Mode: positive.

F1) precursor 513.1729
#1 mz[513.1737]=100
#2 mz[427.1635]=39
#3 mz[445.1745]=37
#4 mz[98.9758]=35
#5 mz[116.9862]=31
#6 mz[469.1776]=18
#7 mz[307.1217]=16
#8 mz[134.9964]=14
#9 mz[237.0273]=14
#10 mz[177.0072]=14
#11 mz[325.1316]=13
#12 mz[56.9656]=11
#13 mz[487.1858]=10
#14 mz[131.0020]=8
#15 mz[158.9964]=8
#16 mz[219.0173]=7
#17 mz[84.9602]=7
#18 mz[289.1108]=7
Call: Reads as metal adduct ion. Collision energy 27.5.

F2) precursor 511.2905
#1 mz[275.2008]=100 "C18H27O2+"
#2 mz[79.0550]=83 "C6H7+"
#3 mz[107.0858]=69 "C8H11+"
#4 mz[67.0551]=63 "C5H7+"
#5 mz[149.0962]=61 "C10H13O+"
#6 mz[105.0703]=53 "C8H9+"
#7 mz[91.0548]=51 "C7H7+"
#8 mz[349.2375]=49 "C21H33O4+"
#9 mz[133.1017]=45 "C10H13+"
#10 mz[55.0551]=44 "C4H7+"
#11 mz[93.0704]=43 "C7H9+"
#12 mz[61.0291]=43 "C2H5O2+"
#13 mz[85.0290]=43 "C4H5O2+"
#14 mz[119.0856]=40 "C9H11+"
#15 mz[95.0859]=35 "C7H11+"
#16 mz[81.0704]=35 "C6H9+"
#17 mz[81.0340]=32 "C5H5O+"
#18 mz[83.0498]=32 "C5H7O+"
Call: Tentative composition C27H43O9+. Collision energy 27.5.

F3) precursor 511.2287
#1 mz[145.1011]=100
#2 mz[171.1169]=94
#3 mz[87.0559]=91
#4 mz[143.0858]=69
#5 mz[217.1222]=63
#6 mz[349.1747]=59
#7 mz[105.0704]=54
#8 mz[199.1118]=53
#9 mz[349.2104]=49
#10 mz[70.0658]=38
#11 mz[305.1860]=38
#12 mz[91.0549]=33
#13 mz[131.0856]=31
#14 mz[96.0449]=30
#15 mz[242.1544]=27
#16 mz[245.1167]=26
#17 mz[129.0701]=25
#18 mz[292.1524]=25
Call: Formula candidates: C24H35N2O10+ (92% of fragment height). If C24H35N2O10+: peaks explained: 305.1860 C17H25N2O3+, 242.1544 C16H20NO+, 217.1222 C14H17O2+, 199.1118 C14H15O+, 171.1169 C13H15+, 145.1011 C11H13+, 143.0858 C11H11+, 131.0856 C10H11+, 129.0701 C10H9+, 105.0704 C8H9+, 96.0449 C5H6NO+, 91.0549 C7H7+, 87.0559 C3H7N2O+, 70.0658 C4H8N+. Collision energy 27.5.

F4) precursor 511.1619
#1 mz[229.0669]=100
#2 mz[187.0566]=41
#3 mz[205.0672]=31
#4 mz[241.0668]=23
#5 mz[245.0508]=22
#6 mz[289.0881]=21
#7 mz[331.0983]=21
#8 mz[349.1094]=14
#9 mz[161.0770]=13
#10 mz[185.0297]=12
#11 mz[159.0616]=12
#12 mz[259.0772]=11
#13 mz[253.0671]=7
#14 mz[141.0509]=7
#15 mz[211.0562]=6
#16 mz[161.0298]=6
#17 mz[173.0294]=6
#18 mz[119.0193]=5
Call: Losses from the precursor: C6H10O5 to 349.1094, C6H12O6 to 331.0983, C12H20O10 to 187.0566. Collision energy 27.5.

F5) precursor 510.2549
#1 mz[201.1485]=100 "C11H21O3+"
#2 mz[183.1381]=83 "C11H19O2+"
#3 mz[147.1169]=32 "C11H15+"
#4 mz[85.0291]=29 "C4H5O2+"
#5 mz[123.1170]=22 "C9H15+"
#6 mz[81.0705]=20 "C6H9+"
#7 mz[165.1276]=17 "C11H17O+"
#8 mz[56.9656]=16
#9 mz[69.0708]=14 "C5H9+"
#10 mz[105.0701]=12 "C8H9+"
#11 mz[121.1012]=11 "C9H13+"
#12 mz[107.0861]=10 "C8H11+"
#13 mz[163.0391]=10 "C9H7O3+"
#14 mz[95.0861]=9 "C7H11+"
#15 mz[119.0857]=8 "C9H11+"
#16 mz[171.1166]=8 "C13H15+"
#17 mz[93.0703]=7 "C7H9+"
#18 mz[101.0239]=7 "C4H5O3+"
Call: C22H40NO12+; most likely C22H36O12 as [M+NH4]+. No structure assigned. Collision energy 27.5.

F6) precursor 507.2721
#1 mz[335.2581]=100 "C21H35O3+"
#2 mz[98.9846]=66 "H4O4P+"
#3 mz[81.0706]=53 "C6H9+"
#4 mz[67.0551]=50 "C5H7+"
#5 mz[93.0706]=41 "C7H9+"
#6 mz[95.0861]=39 "C7H11+"
#7 mz[79.0549]=37 "C6H7+"
#8 mz[107.0859]=23 "C8H11+"
#9 mz[105.0705]=19 "C8H9+"
#10 mz[155.0105]=18 "C3H8O5P+"
#11 mz[91.0548]=18 "C7H7+"
#12 mz[109.1015]=17 "C8H13+"
#13 mz[69.0706]=17 "C5H9+"
#14 mz[119.0859]=17 "C9H11+"
#15 mz[55.0551]=16 "C4H7+"
#16 mz[121.1015]=16 "C9H13+"
#17 mz[261.2220]=16 "C18H29O+"
#18 mz[133.1015]=14 "C10H13+"
Call: Likely the lipid LPG 18:3 (C24H43O9P, [M+H]+). Collision energy 27.5.

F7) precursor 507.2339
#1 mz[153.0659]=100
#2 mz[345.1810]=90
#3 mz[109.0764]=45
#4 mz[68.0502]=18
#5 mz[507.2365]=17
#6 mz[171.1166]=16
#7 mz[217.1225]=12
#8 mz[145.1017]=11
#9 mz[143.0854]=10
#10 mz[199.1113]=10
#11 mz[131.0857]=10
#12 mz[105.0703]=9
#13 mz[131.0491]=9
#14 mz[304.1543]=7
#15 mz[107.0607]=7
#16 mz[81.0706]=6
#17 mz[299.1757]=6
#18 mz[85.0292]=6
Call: Losses from the precursor: C6H10O5 to 345.1810. Low-mass fragments fit 153.0659 C7H9N2O2+, 145.1017 C11H13+, 143.0854 C11H11+, 131.0857 C10H11+, 131.0491 C9H7O+, 109.0764 C6H9N2+, 107.0607 C6H7N2+, 105.0703 C8H9+. Formula candidates: C25H35N2O9+ (76% of fragment height). Collision energy 27.5.

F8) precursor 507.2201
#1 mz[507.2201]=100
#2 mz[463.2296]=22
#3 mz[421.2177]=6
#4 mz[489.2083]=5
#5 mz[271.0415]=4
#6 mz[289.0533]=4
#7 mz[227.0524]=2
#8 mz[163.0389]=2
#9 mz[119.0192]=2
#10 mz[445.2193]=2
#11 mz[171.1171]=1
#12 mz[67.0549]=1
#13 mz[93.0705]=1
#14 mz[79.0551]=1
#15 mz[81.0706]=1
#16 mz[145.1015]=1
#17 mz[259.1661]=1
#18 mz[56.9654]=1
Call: C24H36NaO10+; most likely C24H36O10 as [M+Na]+. No structure assigned. Collision energy 27.5.

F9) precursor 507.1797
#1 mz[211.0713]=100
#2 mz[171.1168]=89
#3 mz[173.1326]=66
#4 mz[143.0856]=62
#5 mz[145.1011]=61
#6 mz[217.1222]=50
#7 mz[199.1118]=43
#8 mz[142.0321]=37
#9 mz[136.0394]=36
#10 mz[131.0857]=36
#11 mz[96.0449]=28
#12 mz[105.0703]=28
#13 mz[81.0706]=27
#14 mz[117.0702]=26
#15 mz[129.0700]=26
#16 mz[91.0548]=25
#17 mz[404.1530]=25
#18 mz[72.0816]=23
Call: Low-mass fragments fit 173.1326 C13H17+, 171.1168 C13H15+, 145.1011 C11H13+, 143.0856 C11H11+, 131.0857 C10H11+, 129.0700 C10H9+, 117.0702 C9H9+, 105.0703 C8H9+, 96.0449 C5H6NO+, 91.0548 C7H7+. Formula candidates: C24H31N2O8S+ (92% of fragment height). Collision energy 27.5.

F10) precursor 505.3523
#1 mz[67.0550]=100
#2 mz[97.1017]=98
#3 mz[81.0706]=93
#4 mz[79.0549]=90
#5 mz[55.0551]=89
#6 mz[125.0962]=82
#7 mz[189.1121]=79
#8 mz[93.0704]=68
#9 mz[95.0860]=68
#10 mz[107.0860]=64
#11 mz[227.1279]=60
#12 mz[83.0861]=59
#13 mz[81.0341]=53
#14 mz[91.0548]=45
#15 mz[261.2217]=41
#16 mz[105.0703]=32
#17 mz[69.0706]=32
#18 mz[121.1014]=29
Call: Low-mass fragments fit 125.0962 C8H13O+, 121.1014 C9H13+, 107.0860 C8H11+, 105.0703 C8H9+, 97.1017 C7H13+, 95.0860 C7H11+, 93.0704 C7H9+, 91.0548 C7H7+, 83.0861 C6H11+, 81.0341 C5H5O+. Collision energy 27.5.

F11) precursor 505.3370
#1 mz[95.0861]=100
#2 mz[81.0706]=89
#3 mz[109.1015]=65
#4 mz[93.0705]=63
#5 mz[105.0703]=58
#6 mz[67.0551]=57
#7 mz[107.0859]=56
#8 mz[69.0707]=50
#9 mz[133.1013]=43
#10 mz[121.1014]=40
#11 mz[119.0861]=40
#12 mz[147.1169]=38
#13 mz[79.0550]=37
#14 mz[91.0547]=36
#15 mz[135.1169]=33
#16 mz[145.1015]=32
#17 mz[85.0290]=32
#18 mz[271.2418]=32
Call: Low-mass fragments fit 147.1169 C11H15+, 145.1015 C11H13+, 135.1169 C10H15+, 133.1013 C10H13+, 121.1014 C9H13+, 119.0861 C9H11+, 109.1015 C8H13+, 107.0859 C8H11+, 105.0703 C8H9+, 95.0861 C7H11+, 93.0705 C7H9+, 91.0547 C7H7+, 85.0290 C4H5O2+. Collision energy 27.5.

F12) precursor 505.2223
#1 mz[97.0653]=100 "C6H9O+"
#2 mz[243.1016]=96 "C15H15O3+"
#3 mz[225.0909]=84 "C15H13O2+"
#4 mz[171.1167]=54 "C13H15+"
#5 mz[355.1543]=43 "C21H23O5+"
#6 mz[217.1221]=41 "C14H17O2+"
#7 mz[237.0911]=41 "C16H13O2+"
#8 mz[169.1011]=37 "C13H13+"
#9 mz[143.0855]=37 "C11H11+"
#10 mz[197.0964]=36 "C14H13O+"
#11 mz[81.0705]=36 "C6H9+"
#12 mz[145.1012]=34 "C11H13+"
#13 mz[199.1116]=30 "C14H15O+"
#14 mz[91.0546]=30 "C7H7+"
#15 mz[105.0702]=29 "C8H9+"
#16 mz[67.0551]=27 "C5H7+"
#17 mz[129.0701]=26 "C10H9+"
#18 mz[95.0497]=24 "C6H7O+"
Call: Tentative composition C30H33O7+. Collision energy 27.5.

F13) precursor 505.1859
#1 mz[107.0495]=100 "C7H7O+"
#2 mz[457.1644]=34 "C28H25O6+ loss of CH4O2"
#3 mz[171.1169]=32 "C13H15+"
#4 mz[425.1387]=32 "C27H21O5+ loss of C2H8O3"
#5 mz[243.1018]=31 "C15H15O3+"
#6 mz[351.1239]=26 "C21H19O5+"
#7 mz[217.1228]=24 "C14H17O2+"
#8 mz[85.0290]=23 "C4H5O2+"
#9 mz[199.1117]=20 "C14H15O+"
#10 mz[143.0855]=19 "C11H11+"
#11 mz[219.0811]=19 "C16H11O+"
#12 mz[225.0911]=18 "C15H13O2+"
#13 mz[247.0759]=17 "C17H11O2+"
#14 mz[105.0702]=17 "C8H9+"
#15 mz[145.1011]=16 "C11H13+"
#16 mz[71.0499]=16 "C4H7O+"
#17 mz[255.1023]=15 "C16H15O3+"
#18 mz[91.0548]=15 "C7H7+"
Call: Tentative composition C29H29O8+. Collision energy 27.5.

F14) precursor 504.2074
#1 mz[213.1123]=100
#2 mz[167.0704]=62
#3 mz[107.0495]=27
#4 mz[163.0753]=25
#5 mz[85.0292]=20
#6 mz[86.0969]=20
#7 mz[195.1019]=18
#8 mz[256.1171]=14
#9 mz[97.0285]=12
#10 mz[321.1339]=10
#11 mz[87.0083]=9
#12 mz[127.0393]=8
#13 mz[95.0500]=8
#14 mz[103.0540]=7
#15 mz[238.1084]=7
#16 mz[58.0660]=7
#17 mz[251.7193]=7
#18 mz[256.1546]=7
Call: Formula candidates: C22H34NO12+ (76% of fragment height). If C22H34NO12+: peaks explained: 321.1339 C17H21O6+, 256.1546 C13H22NO4+, 238.1084 C12H16NO4+, 213.1123 C11H17O4+, 195.1019 C11H15O3+, 167.0704 C9H11O3+, 163.0753 C10H11O2+, 127.0393 C6H7O3+, 107.0495 C7H7O+, 103.0540 C8H7+, 97.0285 C5H5O2+, 95.0500 C6H7O+, 87.0083 C3H3O3+, 85.0292 C4H5O2+. Collision energy 27.5.

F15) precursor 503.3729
#1 mz[81.0341]=100 "C5H5O+"
#2 mz[83.0862]=60 "C6H11+"
#3 mz[69.0706]=51 "C5H9+"
#4 mz[55.0551]=47 "C4H7+"
#5 mz[193.1224]=43 "C12H17O2+"
#6 mz[97.1017]=38 "C7H13+"
#7 mz[95.0497]=31 "C6H7O+"
#8 mz[91.0547]=22 "C7H7+"
#9 mz[67.0550]=18 "C5H7+"
#10 mz[81.0703]=17 "C6H9+"
#11 mz[57.0707]=16 "C4H9+"
#12 mz[105.0704]=15 "C8H9+"
#13 mz[119.0857]=15 "C9H11+"
#14 mz[79.0549]=14 "C6H7+"
#15 mz[175.1120]=13 "C12H15O+"
#16 mz[111.1172]=12 "C8H15+"
#17 mz[129.0701]=11 "C10H9+"
#18 mz[131.0856]=10 "C10H11+"
Call: Tentative composition C31H51O5+. Collision energy 27.5.

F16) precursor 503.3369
#1 mz[67.0551]=100 "C5H7+"
#2 mz[119.0860]=93 "C9H11+"
#3 mz[95.0861]=92 "C7H11+"
#4 mz[107.0860]=90 "C8H11+"
#5 mz[189.1641]=90 "C14H21+"
#6 mz[503.3365]=81 "C30H47O6+ precursor"
#7 mz[145.1014]=71 "C11H13+"
#8 mz[93.0704]=67 "C7H9+"
#9 mz[421.3100]=64 "C29H41O2+ loss of CH6O4"
#10 mz[121.1015]=62 "C9H13+"
#11 mz[481.1187]=61
#12 mz[467.3142]=59
#13 mz[81.0706]=59 "C6H9+"
#14 mz[133.1013]=51 "C10H13+"
#15 mz[55.0551]=51 "C4H7+"
#16 mz[105.0705]=49 "C8H9+"
#17 mz[159.1163]=48 "C12H15+"
#18 mz[69.0707]=46 "C5H9+"
Call: C30H47O6+; most likely C30H46O6 as [M+H]+. No structure assigned. Collision energy 27.5.

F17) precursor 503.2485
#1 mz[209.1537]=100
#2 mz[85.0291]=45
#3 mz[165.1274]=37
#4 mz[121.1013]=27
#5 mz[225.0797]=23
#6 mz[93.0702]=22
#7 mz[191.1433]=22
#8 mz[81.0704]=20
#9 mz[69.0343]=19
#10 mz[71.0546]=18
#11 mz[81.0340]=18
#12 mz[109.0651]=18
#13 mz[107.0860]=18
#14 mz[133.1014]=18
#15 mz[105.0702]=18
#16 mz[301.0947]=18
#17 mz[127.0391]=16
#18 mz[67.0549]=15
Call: Low-mass fragments fit 165.1274 C11H17O+, 133.1014 C10H13+, 127.0391 C6H7O3+, 121.1013 C9H13+, 109.0651 C7H9O+, 107.0860 C8H11+, 105.0702 C8H9+, 93.0702 C7H9+, 85.0291 C4H5O2+, 81.0704 C6H9+, 81.0340 C5H5O+. Collision energy 27.5.

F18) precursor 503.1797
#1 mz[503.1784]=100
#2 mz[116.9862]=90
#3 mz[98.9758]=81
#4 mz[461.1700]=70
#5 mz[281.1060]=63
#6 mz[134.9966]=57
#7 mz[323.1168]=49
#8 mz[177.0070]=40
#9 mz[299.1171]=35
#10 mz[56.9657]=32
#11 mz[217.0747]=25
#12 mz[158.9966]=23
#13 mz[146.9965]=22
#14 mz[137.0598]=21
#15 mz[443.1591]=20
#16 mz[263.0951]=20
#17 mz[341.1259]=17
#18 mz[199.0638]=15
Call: Losses from the precursor: C2H2O to 461.1700, C2H4O2 to 443.1591, C6H12O6 to 323.1168. Collision energy 27.5.

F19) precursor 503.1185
#1 mz[255.0651]=100 "C15H11O4+"
#2 mz[153.0182]=3
#3 mz[256.0693]=2
#4 mz[503.1178]=1 "C24H23O12+ precursor"
Call: Tentative composition C24H23O12+. Collision energy 27.5.
Ranked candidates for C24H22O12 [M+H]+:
  O=C(O)CC(=O)OCC1OC(Oc2cc(O)c3c(=O)c(-c4ccccc4)coc3c2)C(O)C(O)C1O 0.13
  Malonyldaidzin, O=C(O)CC(=O)OCC1OC(Oc2ccc3c(=O)c(-c4ccc(O)cc4)coc3c2)C(O)C(O)C1O 0.05
  O=C(O)CC(=O)OC1C(Oc2ccc3c(=O)c(-c4ccc(O)cc4)coc3c2)OC(CO)C(O)C1O 0.05
  O=C(O)CC(=O)Oc1ccc(-c2coc3cc(OC4OC(CO)C(O)C(O)C4O)ccc3c2=O)cc1 0.03
  something else 0.74

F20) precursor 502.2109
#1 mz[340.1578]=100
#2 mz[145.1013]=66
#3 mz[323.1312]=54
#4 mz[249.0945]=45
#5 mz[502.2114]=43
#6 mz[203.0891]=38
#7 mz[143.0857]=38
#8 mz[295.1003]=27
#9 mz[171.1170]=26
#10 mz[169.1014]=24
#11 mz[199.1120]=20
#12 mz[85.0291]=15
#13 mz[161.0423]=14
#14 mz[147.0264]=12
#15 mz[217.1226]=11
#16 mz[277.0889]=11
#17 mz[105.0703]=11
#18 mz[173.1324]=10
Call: Losses from the precursor: C6H10O5 to 340.1578. Low-mass fragments fit 173.1324 C13H17+, 171.1170 C13H15+, 169.1014 C13H13+, 145.1013 C11H13+, 143.0857 C11H11+, 105.0703 C8H9+. Formula candidates: C23H36NO9S+ (93% of fragment height). Collision energy 27.5.

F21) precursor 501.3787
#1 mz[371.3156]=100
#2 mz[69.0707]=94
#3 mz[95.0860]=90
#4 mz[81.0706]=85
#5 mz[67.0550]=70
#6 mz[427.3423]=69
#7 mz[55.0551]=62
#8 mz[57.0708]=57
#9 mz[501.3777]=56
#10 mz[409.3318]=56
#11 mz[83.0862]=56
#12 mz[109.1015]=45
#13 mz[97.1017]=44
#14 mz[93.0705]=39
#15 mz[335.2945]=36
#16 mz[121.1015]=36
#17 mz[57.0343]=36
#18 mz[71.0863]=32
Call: Low-mass fragments fit 121.1015 C9H13+, 109.1015 C8H13+, 97.1017 C7H13+, 95.0860 C7H11+, 93.0705 C7H9+, 83.0862 C6H11+. Collision energy 27.5.

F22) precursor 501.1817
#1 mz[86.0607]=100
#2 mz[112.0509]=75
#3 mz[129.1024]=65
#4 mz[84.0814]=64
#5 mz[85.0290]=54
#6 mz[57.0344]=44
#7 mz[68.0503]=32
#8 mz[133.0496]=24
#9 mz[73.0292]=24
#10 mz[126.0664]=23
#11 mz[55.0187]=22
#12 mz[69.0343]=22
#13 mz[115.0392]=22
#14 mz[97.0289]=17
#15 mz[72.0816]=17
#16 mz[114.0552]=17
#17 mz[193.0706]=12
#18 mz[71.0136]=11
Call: Low-mass fragments fit 133.0496 C5H9O4+, 129.1024 C6H13N2O+, 126.0664 C5H8N3O+, 115.0392 C5H7O3+, 114.0552 C5H8NO2+, 112.0509 C4H6N3O+, 97.0289 C5H5O2+, 86.0607 C4H8NO+, 85.0290 C4H5O2+, 84.0814 C5H10N+. Collision energy 27.5.

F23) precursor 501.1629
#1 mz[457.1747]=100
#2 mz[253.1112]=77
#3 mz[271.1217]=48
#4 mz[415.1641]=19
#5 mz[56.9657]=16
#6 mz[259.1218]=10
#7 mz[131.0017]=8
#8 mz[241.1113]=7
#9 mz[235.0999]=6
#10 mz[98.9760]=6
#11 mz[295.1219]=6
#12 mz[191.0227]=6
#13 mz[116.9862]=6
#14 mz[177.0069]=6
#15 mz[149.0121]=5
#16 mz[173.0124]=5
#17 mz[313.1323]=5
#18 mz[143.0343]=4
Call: Losses from the precursor: CO2 to 457.1747, C3H2O3 to 415.1641. Collision energy 27.5.

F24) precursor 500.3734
#1 mz[128.0707]=100 "C6H10NO2+"
#2 mz[100.0762]=41 "C5H10NO+"
#3 mz[500.3733]=16 "C31H50NO4+ precursor"
#4 mz[70.0659]=13 "C4H8N+"
Call: Tentative composition C31H50NO4+. Collision energy 27.5.

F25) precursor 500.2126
#1 mz[295.1173]=100
#2 mz[338.1594]=94
#3 mz[500.2141]=45 "C23H34NO11+ precursor"
#4 mz[85.0290]=39 "C4H5O2+"
#5 mz[189.0915]=37 "C12H13O2+"
#6 mz[171.0809]=20 "C12H11O+"
#7 mz[320.1497]=19 "C17H22NO5+"
#8 mz[302.1379]=19
#9 mz[69.0342]=18 "C4H5O+"
#10 mz[97.0290]=17 "C5H5O2+"
#11 mz[70.0659]=17 "C4H8N+"
#12 mz[143.0858]=16 "C11H11+"
#13 mz[308.1488]=15
#14 mz[159.0805]=14 "C11H11O+"
#15 mz[161.0966]=11 "C11H13O+"
#16 mz[202.1226]=10 "C13H16NO+"
#17 mz[147.0807]=10 "C10H11O+"
#18 mz[249.1125]=10 "C14H17O4+"
Call: Tentative composition C23H34NO11+. Collision energy 27.5.

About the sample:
Species named by the depositors: Taraxacum mongolicum
Mass spectrometer: Q Exactive
Title: Reference metabolome of Taraxacum mongolicum, several tissues, redundant spectra removed
